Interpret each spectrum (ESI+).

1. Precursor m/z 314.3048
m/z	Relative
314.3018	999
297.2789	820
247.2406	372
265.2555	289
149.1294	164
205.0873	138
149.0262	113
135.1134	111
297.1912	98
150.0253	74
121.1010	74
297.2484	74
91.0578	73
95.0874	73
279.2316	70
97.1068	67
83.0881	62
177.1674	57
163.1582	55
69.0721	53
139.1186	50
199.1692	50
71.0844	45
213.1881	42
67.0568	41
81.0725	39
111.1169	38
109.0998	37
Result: Precursor loses NH3 to 297.2789. Small ions: 71.0844 C5H11+. Formula: undetermined. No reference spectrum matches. Observed at 296 s.

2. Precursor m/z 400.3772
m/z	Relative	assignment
400.3767	999	C24H50NO3+ precursor
298.3105	226	C19H40NO+
129.0919	137	C7H13O2+
88.0776	17
184.0686	10
57.0726	10
102.0938	9
383.2765	7
Result: Best ion formula, uncertain: C24H50NO3+. Observed at 296 s.

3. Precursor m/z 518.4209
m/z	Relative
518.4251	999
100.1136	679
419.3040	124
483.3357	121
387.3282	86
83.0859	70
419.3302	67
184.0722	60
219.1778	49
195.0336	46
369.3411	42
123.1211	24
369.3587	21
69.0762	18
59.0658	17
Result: Small ions: 100.1136 C6H14N+, 83.0859 C6H11+. Tentative formulas, best first: C29H60NO4S+ 0.21; C32H56NO4+ 0.15. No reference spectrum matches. Observed at 296 s.

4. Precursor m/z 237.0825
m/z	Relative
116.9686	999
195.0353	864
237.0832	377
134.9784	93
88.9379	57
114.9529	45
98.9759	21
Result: Probably not a sample metabolite as such: calcium adduct ion, CaC8H21O3S+. Observed at 298 s.

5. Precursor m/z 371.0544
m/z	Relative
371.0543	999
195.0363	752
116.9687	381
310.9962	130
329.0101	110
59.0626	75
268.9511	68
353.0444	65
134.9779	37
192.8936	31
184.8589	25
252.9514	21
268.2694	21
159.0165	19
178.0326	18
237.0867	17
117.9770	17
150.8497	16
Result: Likely metal adduct ion. Observed at 299 s.

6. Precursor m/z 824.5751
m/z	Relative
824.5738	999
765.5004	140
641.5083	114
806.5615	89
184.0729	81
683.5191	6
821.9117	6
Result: Best ion formula, uncertain: C46H83NO9P+. Observed at 300 s.

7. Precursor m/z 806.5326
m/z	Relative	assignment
806.5381	999	C45H77NO9P+ precursor
788.5244	148	C45H75NO8P+
748.5426	122
665.5113	86
647.4980	80
184.0726	72	C5H15NO4P+
788.5876	29
747.4596	21	C42H68O9P+
623.4919	18
770.5670	11
625.5212	11
747.4970	9	C43H72O8P+
730.5320	9
623.4510	9
185.0739	7
621.5326	7
774.5580	7
339.2940	6
763.4866	6	C43H72O9P+
Result: Best ion formula, uncertain: C45H77NO9P+. Class: Glycerophospholipids. Observed at 303 s.

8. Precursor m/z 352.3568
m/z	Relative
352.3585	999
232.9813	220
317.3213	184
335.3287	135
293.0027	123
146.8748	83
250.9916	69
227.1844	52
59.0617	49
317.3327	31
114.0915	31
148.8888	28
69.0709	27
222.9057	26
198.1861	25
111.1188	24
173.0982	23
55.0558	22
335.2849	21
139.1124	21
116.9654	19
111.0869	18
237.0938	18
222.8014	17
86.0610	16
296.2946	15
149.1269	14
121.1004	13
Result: Precursor loses H2O + NH3 to 317.3213. Small ions: 86.0610 C4H8NO+, 69.0709 C5H9+, 59.0617 C2H7N2+. Formula: undetermined. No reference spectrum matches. Observed at 303 s.

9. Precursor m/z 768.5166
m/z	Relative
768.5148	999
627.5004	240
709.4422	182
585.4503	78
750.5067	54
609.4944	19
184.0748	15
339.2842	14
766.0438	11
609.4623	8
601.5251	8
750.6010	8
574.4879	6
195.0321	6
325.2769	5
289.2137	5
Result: Precursor loses H2O to 750.5067, C2H8NO4P to 627.5004. Formula: undetermined. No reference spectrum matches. Observed at 304 s.

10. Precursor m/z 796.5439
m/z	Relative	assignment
796.5430	999	C42H80NNaO9P+ precursor
737.4713	259	C39H71NaO9P+
613.4793	184
184.0745	35
655.4929	14
778.5328	9
611.5005	7
774.5574	5
Result: Probably PC 34:2;O, C42H80NO9P, as [M+Na]+. This scan alone may not settle the call. Observed at 305 s.

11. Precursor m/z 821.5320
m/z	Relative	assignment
339.2914	999	C21H39O3+
385.2751	585
762.4703	395
638.4800	288
184.0742	106
763.5605	82
680.4982	57
649.5164	47
613.4763	44
785.4885	44
761.5212	43
803.5170	36
761.4631	32
637.4976	31
803.5729	30
627.4409	26
776.5621	25
763.5840	25
786.5107	22
763.4796	21
662.5501	20
Result: Best ion formula, uncertain: C46H78O10P+. Observed at 305 s.

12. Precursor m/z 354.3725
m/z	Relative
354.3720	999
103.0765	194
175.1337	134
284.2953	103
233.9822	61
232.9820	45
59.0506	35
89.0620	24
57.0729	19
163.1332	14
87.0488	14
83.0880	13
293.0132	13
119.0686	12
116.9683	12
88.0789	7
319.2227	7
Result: C23H48NO+; most likely C23H47NO as [M+H]+. No structure assigned. Observed at 309 s.

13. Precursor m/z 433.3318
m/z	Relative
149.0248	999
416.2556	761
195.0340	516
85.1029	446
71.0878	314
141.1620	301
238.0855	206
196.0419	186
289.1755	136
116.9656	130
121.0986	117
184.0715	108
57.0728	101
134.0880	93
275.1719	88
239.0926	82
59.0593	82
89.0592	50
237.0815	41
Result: Small ions: 89.0592 C4H9O2+, 59.0593 C2H7N2+. Formula: undetermined. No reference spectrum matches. Observed at 309 s.

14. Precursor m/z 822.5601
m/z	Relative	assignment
822.5580	999	C44H82NNaO9P+ precursor
763.4850	231	C41H73NaO9P+
639.4926	165
184.0730	22
804.5283	7
819.9318	6
779.4879	6
Result: C44H82NNaO9P+; most likely C44H82NO9P as [M+Na]+. No structure assigned. Observed at 310 s.

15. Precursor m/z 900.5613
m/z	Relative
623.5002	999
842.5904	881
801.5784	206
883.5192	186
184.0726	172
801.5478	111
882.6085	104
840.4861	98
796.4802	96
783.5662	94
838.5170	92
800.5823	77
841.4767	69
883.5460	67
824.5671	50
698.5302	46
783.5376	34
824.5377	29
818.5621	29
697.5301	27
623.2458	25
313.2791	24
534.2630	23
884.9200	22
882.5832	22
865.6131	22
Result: Best ion formula, uncertain: C47H83NO13P+. The call may need more than this one scan. Observed at 311 s.

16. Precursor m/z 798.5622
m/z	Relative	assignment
798.5604	999	C44H81NO9P+ precursor
184.0735	153	C5H15NO4P+
780.5516	120	C44H79NO8P+
739.4843	11
615.4935	10	C39H68O3P+
795.9938	7
657.5079	7
Result: Probably PC 36:4;O, C44H80NO9P, as [M+H]+. Observed at 312 s.

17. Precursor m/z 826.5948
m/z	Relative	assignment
826.5894	999	C46H85NO9P+ precursor
808.5815	711	C46H83NO8P+
184.0741	216	C5H15NO4P+
767.5133	27
643.5234	23
Result: Best ion formula, uncertain: C46H85NO9P+. This scan alone may not settle the call. Observed at 321 s.

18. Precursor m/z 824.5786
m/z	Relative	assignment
824.5751	999	C46H83NO9P+ precursor
806.5649	152	C46H81NO8P+
184.0738	129	C5H15NO4P+
765.4999	45
641.5063	39	C41H70O3P+
821.9258	9
Result: Tentatively the lipid PC 38:5;O (C46H82NO9P, [M+H]+). Observed at 322 s.

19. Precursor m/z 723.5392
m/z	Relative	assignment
723.5385	999	C39H77N2NaO6P+ precursor
664.4669	314	C36H68NNaO6P+
540.4736	228
146.9833	7
Result: Tentatively the lipid SM 34:2;O2 (C39H77N2O6P, [M+Na]+). Observed at 325 s.

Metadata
Organism: Homo sapiens
Method: positive mode QTOF
Material: cultured liver cells
Strain: HepG2
Study: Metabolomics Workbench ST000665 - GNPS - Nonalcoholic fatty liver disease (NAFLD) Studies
